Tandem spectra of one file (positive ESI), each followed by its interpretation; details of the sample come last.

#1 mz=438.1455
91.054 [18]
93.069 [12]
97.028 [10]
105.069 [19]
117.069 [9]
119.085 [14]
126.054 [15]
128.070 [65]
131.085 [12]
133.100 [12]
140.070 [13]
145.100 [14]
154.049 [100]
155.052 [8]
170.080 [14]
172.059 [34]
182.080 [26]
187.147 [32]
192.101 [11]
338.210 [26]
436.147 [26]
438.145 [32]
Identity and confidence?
Tentative formulas, best first: C24H25NO5P+ (89% of fragment height). Low-mass fragments fit 145.100 C11H13+, 133.100 C10H13+, 131.085 C10H11+, 119.085 C9H11+, 117.069 C9H9+, 105.069 C8H9+, 93.069 C7H9+, 91.054 C7H7+. Commonly read as 91.054 (benzyl or tropylium), though other structures fit. tR 14.1 min.

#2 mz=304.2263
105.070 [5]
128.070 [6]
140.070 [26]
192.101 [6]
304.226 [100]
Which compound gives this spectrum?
Tentative composition C19H30NO2+. tR 14.1 min.

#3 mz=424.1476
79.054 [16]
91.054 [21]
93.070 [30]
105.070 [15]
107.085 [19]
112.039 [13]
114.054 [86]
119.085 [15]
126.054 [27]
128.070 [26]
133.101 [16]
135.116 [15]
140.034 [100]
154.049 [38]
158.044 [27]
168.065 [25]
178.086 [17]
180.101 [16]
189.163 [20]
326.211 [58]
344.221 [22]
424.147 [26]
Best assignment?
Tentative formulas, best first: C21H31BrNO3+ (95% of fragment height). Low-mass fragments fit 140.034 C6H6NO3+, 135.116 C10H15+, 133.101 C10H13+, 119.085 C9H11+, 114.054 C5H8NO2+, 112.039 C5H6NO2+, 107.085 C8H11+, 105.070 C8H9+, 93.070 C7H9+, 91.054 C7H7+, 79.054 C6H7+. Commonly read as 91.054 (benzyl or tropylium), though other structures fit. tR 14.2 min.

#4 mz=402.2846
104.070 [100] C4H10NO2+
105.073 [4]
118.086 [55] C5H12NO2+
223.204 [6] C15H27O+ loss of C6H13NO5
308.258 [14] C19H34NO2+ loss of C2H6O4
314.267 [5] C18H36NO3+ loss of C3H4O3
340.284 [35] C20H38NO3+ loss of CH2O3
341.287 [10]
342.263 [16] C19H36NO4+ loss of C2H4O2
368.279 [8]
370.258 [16] C20H36NO5+ loss of CH4O
400.306 [7]
402.285 [25] C21H40NO6+ precursor
Identity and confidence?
Tentative composition C21H40NO6+. Estimated probability 0.67. tR 14.2 min.

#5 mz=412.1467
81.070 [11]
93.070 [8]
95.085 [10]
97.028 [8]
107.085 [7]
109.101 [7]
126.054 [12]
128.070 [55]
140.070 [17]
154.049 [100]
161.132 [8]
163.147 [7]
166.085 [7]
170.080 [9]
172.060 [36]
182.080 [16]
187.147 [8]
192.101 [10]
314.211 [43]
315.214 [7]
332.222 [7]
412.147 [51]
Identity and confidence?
Low-mass fragments fit 161.132 C12H17+, 109.101 C8H13+, 107.085 C8H11+, 95.085 C7H11+, 93.070 C7H9+, 81.070 C6H9+. tR 14.2 min.

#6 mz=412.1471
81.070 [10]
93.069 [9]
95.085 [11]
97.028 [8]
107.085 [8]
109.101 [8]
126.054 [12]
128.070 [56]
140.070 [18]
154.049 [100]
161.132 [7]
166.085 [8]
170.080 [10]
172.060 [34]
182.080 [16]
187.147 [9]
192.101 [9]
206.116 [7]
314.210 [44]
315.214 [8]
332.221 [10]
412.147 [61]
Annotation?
Low-mass fragments fit 161.132 C12H17+, 109.101 C8H13+, 107.085 C8H11+, 95.085 C7H11+, 93.069 C7H9+, 81.070 C6H9+. tR 14.2 min.

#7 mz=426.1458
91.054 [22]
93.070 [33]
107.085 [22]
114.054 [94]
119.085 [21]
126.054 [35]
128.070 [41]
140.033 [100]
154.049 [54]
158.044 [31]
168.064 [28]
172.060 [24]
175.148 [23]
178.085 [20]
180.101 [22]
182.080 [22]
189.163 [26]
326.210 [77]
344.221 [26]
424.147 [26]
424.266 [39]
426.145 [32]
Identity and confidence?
Low-mass fragments fit 140.033 C6H6NO3+, 119.085 C9H11+, 114.054 C5H8NO2+, 107.085 C8H11+, 93.070 C7H9+, 91.054 C7H7+. Commonly read as 91.054 (benzyl or tropylium), though other structures fit. tR 14.2 min.

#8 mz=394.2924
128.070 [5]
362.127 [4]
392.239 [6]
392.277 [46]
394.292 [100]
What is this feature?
Tentative composition C21H41NNaO4+. This ion alone may not settle the call. tR 14.2 min.

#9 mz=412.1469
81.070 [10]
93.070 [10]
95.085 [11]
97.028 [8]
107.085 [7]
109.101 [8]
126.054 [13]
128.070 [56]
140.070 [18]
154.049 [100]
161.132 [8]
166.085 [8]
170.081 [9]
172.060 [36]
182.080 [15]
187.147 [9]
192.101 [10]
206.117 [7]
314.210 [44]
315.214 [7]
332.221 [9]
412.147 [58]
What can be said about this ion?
Low-mass fragments fit 161.132 C12H17+, 109.101 C8H13+, 107.085 C8H11+, 95.085 C7H11+, 93.070 C7H9+, 81.070 C6H9+. tR 14.2 min.

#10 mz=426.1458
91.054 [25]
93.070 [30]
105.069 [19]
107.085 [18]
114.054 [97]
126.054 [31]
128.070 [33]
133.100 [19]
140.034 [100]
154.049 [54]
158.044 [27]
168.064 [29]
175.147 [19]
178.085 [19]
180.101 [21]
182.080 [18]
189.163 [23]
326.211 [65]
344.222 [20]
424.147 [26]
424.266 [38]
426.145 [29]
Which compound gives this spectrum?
Low-mass fragments fit 140.034 C6H6NO3+, 133.100 C10H13+, 114.054 C5H8NO2+, 107.085 C8H11+, 105.069 C8H9+, 93.070 C7H9+, 91.054 C7H7+. Commonly read as 91.054 (benzyl or tropylium), though other structures fit. tR 14.2 min.

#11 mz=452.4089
81.070 [6] C6H9+
91.054 [6] C7H7+
95.085 [8] C7H11+
109.100 [6] C8H13+
118.085 [6] C5H12NO2+
121.101 [6] C9H13+
126.053 [5]
434.398 [24] C28H52NO2+ loss of H2O
435.401 [7]
450.285 [15]
452.409 [100] C28H54NO3+ precursor
What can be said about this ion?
Tentative composition C28H54NO3+. Estimated probability 0.80. tR 14.3 min.

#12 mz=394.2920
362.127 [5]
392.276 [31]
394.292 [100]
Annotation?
Tentative composition C21H41NNaO4+. This ion alone may not settle the call. tR 14.3 min.

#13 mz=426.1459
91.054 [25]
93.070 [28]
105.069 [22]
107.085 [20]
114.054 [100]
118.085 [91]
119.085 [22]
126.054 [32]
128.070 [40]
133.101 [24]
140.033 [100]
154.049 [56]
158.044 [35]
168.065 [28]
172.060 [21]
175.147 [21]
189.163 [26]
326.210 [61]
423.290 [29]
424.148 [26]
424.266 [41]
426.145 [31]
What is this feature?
Low-mass fragments fit 140.033 C6H6NO3+, 133.101 C10H13+, 119.085 C9H11+, 118.085 C5H12NO2+, 114.054 C5H8NO2+, 107.085 C8H11+, 105.069 C8H9+, 93.070 C7H9+, 91.054 C7H7+. Commonly read as 91.054 (benzyl or tropylium), though other structures fit. tR 14.3 min.

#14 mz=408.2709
91.054 [3] C7H7+
93.069 [3] C7H9+
95.084 [2]
97.028 [3] C5H5O2+
104.070 [8] C4H10NO2+
105.069 [2] C8H9+
107.085 [2] C8H11+
119.085 [3] C9H11+
126.054 [4]
128.070 [19] C6H10NO2+
140.070 [4] C7H10NO2+
154.049 [22] C7H8NO3+
161.132 [7] C12H17+
170.081 [3] C8H12NO3+
172.060 [11] C7H10NO4+
182.080 [6] C9H12NO3+
192.101 [4] C11H14NO2+
312.195 [6]
314.210 [6]
392.315 [3]
406.292 [17]
408.271 [100] C21H39NNaO5+ precursor
Annotation?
Tentative composition C21H39NNaO5+. This ion alone may not settle the call. Estimated probability 0.68. tR 14.3 min.

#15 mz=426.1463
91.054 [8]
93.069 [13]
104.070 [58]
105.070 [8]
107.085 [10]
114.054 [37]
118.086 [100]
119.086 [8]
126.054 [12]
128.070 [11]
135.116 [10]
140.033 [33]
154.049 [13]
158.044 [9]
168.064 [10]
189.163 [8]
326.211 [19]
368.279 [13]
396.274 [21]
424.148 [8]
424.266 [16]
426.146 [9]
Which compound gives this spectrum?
Low-mass fragments fit 140.033 C6H6NO3+, 119.086 C9H11+, 118.086 C5H12NO2+, 114.054 C5H8NO2+, 107.085 C8H11+, 105.070 C8H9+, 104.070 C4H10NO2+, 93.069 C7H9+, 91.054 C7H7+. tR 14.3 min.

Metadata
Organism or sample type: Melophlus (sponge)
Preparation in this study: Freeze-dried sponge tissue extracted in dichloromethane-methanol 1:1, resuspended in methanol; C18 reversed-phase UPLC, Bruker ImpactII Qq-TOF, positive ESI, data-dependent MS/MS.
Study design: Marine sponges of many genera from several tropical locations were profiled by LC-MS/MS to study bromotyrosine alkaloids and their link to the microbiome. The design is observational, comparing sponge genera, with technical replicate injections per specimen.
Sample: setting: Guam; extract: dichloromethane-methanol (1:1); method: C18 reversed phase, positive ESI, Bruker ImpactII Qq-TOF; material: frozen sponge tissue
Project: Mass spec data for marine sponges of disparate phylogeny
